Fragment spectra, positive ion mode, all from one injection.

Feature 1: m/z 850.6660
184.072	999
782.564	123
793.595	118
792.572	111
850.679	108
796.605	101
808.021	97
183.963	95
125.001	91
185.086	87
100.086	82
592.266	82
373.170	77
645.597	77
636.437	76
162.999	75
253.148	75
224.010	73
C50H93NO7P+; most likely C50H92NO7P as [M+H]+. No structure assigned. Likely class: Glycerophospholipids. Estimated probability 0.74. RT = 2.6 min.
Peaks:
  793.595 = C46H84NO7P+•
  636.437 = C36H63NO6P+
  224.010 = C9H7NO4P+
  184.072 = C5H15NO4P+
  162.999 = CH8O7P+
  125.001 = C2H6O4P+

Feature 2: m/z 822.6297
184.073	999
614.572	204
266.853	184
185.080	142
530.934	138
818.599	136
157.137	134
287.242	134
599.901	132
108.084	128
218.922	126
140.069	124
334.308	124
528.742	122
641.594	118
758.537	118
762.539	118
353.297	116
Ion formula probably C48H89NO7P+. This scan alone may not settle the call. RT = 3.0 min

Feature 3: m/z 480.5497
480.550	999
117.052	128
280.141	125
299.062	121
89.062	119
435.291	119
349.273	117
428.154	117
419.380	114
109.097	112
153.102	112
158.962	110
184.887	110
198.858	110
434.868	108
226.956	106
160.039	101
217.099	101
Ion formula probably C33H70N+. Some main peaks are unassigned, so the spectrum may be mixed. RT = 3.2 min

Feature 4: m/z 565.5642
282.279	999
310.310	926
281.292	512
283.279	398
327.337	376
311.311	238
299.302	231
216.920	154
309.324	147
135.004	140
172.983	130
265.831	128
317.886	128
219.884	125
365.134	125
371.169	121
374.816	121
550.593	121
Ion formula probably C36H73N2O2+. Some main peaks are unassigned, so the spectrum may be mixed. RT = 3.2 min

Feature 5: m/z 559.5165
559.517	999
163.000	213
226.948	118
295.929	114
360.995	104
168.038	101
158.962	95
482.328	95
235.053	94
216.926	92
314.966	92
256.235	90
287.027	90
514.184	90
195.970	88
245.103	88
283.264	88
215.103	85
Ion formula probably C34H68N2NaO2+. This ion alone may not settle the call. RT = 3.4 min

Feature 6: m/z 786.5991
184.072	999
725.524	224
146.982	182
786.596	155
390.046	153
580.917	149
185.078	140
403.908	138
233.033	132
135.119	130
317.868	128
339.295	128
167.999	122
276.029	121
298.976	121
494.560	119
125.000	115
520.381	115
Ion formula probably C44H85NO8P+. RT = 3.8 min

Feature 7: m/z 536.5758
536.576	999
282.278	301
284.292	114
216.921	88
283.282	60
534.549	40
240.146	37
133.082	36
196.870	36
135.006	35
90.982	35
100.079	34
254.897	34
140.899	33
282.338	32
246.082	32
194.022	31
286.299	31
Ion formula probably C36H74NO+. RT = 4.0 min

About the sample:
Acquired on: maXis
Sample: method: C18 reversed-phase, positive ESI, maXis qTOF; run type: blank
Study: Cross Sectional CF Sputum Samples
Tags: cystic fibrosis, sputum
